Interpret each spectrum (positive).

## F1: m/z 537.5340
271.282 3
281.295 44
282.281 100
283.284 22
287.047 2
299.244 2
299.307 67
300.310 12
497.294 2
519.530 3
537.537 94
Tentatively N-[2-(hexadecanoylamino)ethyl]hexadecanamide, CCCCCCCCCCCCCCCC(=O)NCCNC(=O)CCCCCCCCCCCCCCC or a related isomer (C34H68N2O2, [M+H]+). Class: Fatty Acyls. Estimated probability 0.66. Elutes at 447 s.
Fragment ions: m/z 281.295 C18H37N2+ | m/z 282.281 C18H36NO+ | m/z 299.307 C18H39N2O+ | m/z 537.537 C34H69N2O2+ (precursor)
Ranked candidates for C34H68N2O2 [M+H]+: 66% N-[2-(hexadecanoylamino)ethyl]hexadecanamide, CCCCCCCCCCCCCCCC(=O)NCCNC(=O)CCCCCCCCCCCCCCC | 34% none of these

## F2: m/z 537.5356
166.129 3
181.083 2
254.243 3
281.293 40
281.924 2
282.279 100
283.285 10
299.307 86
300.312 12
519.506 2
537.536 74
Tentatively N-[2-(hexadecanoylamino)ethyl]hexadecanamide, CCCCCCCCCCCCCCCC(=O)NCCNC(=O)CCCCCCCCCCCCCCC or a related isomer (C34H68N2O2, [M+H]+). Class: Fatty Acyls. Estimated probability 0.66. Elutes at 449 s.
Fragment ions: m/z 281.293 C18H37N2+ | m/z 282.279 C18H36NO+ | m/z 299.307 C18H39N2O+ | m/z 537.536 C34H69N2O2+ (precursor)
Ranked candidates for C34H68N2O2 [M+H]+: 66% N-[2-(hexadecanoylamino)ethyl]hexadecanamide, CCCCCCCCCCCCCCCC(=O)NCCNC(=O)CCCCCCCCCCCCCCC | 34% none of these

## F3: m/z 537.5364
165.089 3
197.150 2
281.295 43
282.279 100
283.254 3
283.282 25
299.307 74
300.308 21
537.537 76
Tentatively N-[2-(hexadecanoylamino)ethyl]hexadecanamide, CCCCCCCCCCCCCCCC(=O)NCCNC(=O)CCCCCCCCCCCCCCC or a related isomer (C34H68N2O2, [M+H]+). Class: Fatty Acyls. Estimated probability 0.67. Elutes at 450 s.
Fragment ions: m/z 281.295 C18H37N2+ | m/z 282.279 C18H36NO+ | m/z 299.307 C18H39N2O+ | m/z 537.537 C34H69N2O2+ (precursor)
Ranked candidates for C34H68N2O2 [M+H]+: 67% N-[2-(hexadecanoylamino)ethyl]hexadecanamide, CCCCCCCCCCCCCCCC(=O)NCCNC(=O)CCCCCCCCCCCCCCC | 33% none of these

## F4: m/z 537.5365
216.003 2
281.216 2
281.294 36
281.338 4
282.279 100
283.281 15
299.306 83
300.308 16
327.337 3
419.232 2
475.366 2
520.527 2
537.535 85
Tentatively N-[2-(hexadecanoylamino)ethyl]hexadecanamide, CCCCCCCCCCCCCCCC(=O)NCCNC(=O)CCCCCCCCCCCCCCC or a related isomer (C34H68N2O2, [M+H]+). Class: Fatty Acyls. Estimated probability 0.66. Elutes at 451 s.
Fragment ions: m/z 281.294 C18H37N2+ | m/z 282.279 C18H36NO+ | m/z 299.306 C18H39N2O+ | m/z 537.535 C34H69N2O2+ (precursor)
Ranked candidates for C34H68N2O2 [M+H]+: 66% N-[2-(hexadecanoylamino)ethyl]hexadecanamide, CCCCCCCCCCCCCCCC(=O)NCCNC(=O)CCCCCCCCCCCCCCC | 34% none of these

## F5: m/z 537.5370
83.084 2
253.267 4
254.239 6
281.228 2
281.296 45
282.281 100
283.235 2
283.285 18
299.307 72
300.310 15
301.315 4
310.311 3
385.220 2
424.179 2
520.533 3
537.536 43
The ion is C34H69N2O2+. A better scan would help confirm this. Elutes at 451 s.

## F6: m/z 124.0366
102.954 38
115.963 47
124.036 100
Ion formula probably C6H6NO2+. Elutes at 453 s.

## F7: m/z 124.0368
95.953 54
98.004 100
Ion formula probably C4H7NNaO2+. A better scan would help confirm this. Elutes at 454 s.

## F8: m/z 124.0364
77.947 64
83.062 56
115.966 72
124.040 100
Ion formula probably C4H7NNaO2+. A better scan would help confirm this. Elutes at 458 s.

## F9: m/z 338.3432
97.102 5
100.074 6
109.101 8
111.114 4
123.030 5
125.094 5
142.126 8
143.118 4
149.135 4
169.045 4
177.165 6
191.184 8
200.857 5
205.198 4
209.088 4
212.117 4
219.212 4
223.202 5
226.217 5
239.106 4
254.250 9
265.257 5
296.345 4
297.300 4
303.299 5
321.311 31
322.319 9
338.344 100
Fragments with one fitting formula: 109.101 C8H13+, 97.102 C7H13+. Elutes at 468 s.

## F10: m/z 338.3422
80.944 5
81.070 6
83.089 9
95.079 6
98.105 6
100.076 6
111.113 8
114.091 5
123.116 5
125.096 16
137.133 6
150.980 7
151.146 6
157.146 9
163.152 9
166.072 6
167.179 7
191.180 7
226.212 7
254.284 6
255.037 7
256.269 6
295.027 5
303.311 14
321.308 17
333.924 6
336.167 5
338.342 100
The ion is C22H44NO+. A better scan would help confirm this. Elutes at 469 s.

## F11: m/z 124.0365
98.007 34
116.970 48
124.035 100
Ion formula probably C4H7NNaO2+. A better scan would help confirm this. Elutes at 470 s.

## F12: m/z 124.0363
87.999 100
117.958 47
Ion formula probably C4H7NNaO2+. A better scan would help confirm this. Elutes at 471 s.

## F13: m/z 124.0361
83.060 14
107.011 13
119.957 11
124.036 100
Ion formula probably C4H7NNaO2+. A better scan would help confirm this. Elutes at 472 s.

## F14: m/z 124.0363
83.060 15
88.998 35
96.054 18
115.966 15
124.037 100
Ion formula probably C4H7NNaO2+. A better scan would help confirm this. Elutes at 473 s.

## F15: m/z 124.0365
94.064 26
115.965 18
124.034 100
Ion formula probably C4H7NNaO2+. A better scan would help confirm this. Elutes at 475 s.

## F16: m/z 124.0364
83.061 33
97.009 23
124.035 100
Ion formula probably C4H7NNaO2+. A better scan would help confirm this. Elutes at 479 s.

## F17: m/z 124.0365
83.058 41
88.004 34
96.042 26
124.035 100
Ion formula probably C4H7NNaO2+. A better scan would help confirm this. Elutes at 482 s.

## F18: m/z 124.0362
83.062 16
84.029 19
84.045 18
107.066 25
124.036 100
Ion formula probably C4H7NNaO2+. A better scan would help confirm this. Elutes at 485 s.

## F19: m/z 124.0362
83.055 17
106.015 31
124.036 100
Ion formula probably C4H7NNaO2+. A better scan would help confirm this. Elutes at 486 s.

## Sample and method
Run details: a blank or control run
